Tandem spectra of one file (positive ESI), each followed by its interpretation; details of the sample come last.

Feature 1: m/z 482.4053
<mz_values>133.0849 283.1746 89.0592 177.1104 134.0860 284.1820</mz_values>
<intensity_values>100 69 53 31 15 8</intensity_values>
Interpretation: Ion C25H56NO7+, likely [M+NH4]+ of C25H52O7; structure open. Class: Organooxygen compounds. Confidence 0.87. Retention time: 7.7 min.
Structure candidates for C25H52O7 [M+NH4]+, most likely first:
CCCCCCCCCCCCCOCCOCCOCCOCCOCCOCCO 27%
CCCCCCCCCCCC(C)OCCOCCOCCOCCOCCOCCO (in silico) 8%
not listed 65%
Fragment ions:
283.1746 C12H27O7+ (loss of C13H29N)

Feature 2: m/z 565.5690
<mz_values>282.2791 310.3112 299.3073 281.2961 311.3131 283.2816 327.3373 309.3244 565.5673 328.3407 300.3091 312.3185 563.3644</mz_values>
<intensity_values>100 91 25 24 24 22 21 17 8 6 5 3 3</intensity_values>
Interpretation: Tentative composition C36H73N2O2+. This spectrum alone may not be enough to confirm it. Retention time: 9.4 min.

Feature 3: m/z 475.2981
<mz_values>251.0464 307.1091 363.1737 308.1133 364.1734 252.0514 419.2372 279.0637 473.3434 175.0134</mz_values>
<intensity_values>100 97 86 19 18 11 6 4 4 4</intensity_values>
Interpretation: [M+H]+ of C28H43O4P; best candidate, uncertain: bis(2,4-ditert-butylphenyl) hydrogen phosphate, CC(C)(C)c1ccc(OP(=O)(O)Oc2ccc(C(C)(C)C)cc2C(C)(C)C)c(C(C)(C)C)c1. Class: Organic phosphoric acids and derivatives. This scan alone may not settle the call. Confidence 0.54. Retention time: 8.0 min.
Structure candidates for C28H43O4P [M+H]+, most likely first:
bis(2,4-ditert-butylphenyl) hydrogen phosphate, CC(C)(C)c1ccc(OP(=O)(O)Oc2ccc(C(C)(C)C)cc2C(C)(C)C)c(C(C)(C)C)c1 54%
not listed 46%
Fragment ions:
251.0464 C12H12O4P+
307.1091 C16H20O4P+ (loss of C12H24)

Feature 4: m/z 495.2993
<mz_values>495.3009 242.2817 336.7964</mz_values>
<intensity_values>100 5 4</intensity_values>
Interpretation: Tentative composition C33H39N2O2+. This scan alone may not settle the call. Retention time: 9.3 min.

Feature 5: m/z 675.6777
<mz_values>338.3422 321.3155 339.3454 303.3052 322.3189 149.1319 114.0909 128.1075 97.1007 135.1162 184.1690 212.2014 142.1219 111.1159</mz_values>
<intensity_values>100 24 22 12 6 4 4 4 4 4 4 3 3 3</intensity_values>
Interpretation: Composition C44H87N2O2+; not identified further. This ion alone may not settle the call. Retention time: 9.2 min.

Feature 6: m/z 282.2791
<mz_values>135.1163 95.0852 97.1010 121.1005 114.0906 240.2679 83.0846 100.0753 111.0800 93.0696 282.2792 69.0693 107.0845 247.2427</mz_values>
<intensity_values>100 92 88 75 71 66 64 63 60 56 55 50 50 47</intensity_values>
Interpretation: Tentatively the lipid FA 18:1 amide (C18H35NO, [M+H]+). Confidence 0.50. Retention time: 8.0 min.
Fragment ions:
69.0693 C5H9+
83.0846 C6H11+ (loss of C12H25NO)
93.0696 C7H9+ (loss of C11H27NO)
95.0852 C7H11+ (loss of C11H25NO)
97.1010 C7H13+ (loss of C11H23NO)
100.0753 C5H10NO+ (loss of C13H26)
107.0845 C8H11+ (loss of C10H25NO)
111.0800 C7H11O+ (loss of C11H25N)
114.0906 C6H12NO+ (loss of C12H24)
121.1005 C9H13+ (loss of C9H23NO)
135.1163 C10H15+ (loss of C8H21NO)
240.2679 C16H34N+ (loss of C2H2O)
282.2792 precursor

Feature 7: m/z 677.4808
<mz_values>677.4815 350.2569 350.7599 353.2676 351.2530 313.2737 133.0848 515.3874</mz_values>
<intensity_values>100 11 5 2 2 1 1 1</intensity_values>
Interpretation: Ion C34H70NaO11+, likely [M+Na]+ of C34H70O11; structure open. This ion alone may not settle the call. Confidence 0.79. Retention time: 7.9 min.
Fragment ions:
133.0848 C6H13O3+
313.2737 C19H37O3+
351.2530 C21H35O4+
353.2676 C21H37O4+
515.3874 C27H56NaO7+ (loss of C7H14O4)
677.4815 precursor

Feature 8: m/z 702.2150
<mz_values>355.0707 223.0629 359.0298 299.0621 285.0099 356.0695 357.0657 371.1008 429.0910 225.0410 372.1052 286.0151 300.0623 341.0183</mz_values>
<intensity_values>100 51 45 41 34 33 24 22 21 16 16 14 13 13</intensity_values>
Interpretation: Reads as siloxane background ion. Confidence 0.95. Retention time: 9.6 min.

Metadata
Sample origin: Mus musculus
MS platform: impact
Run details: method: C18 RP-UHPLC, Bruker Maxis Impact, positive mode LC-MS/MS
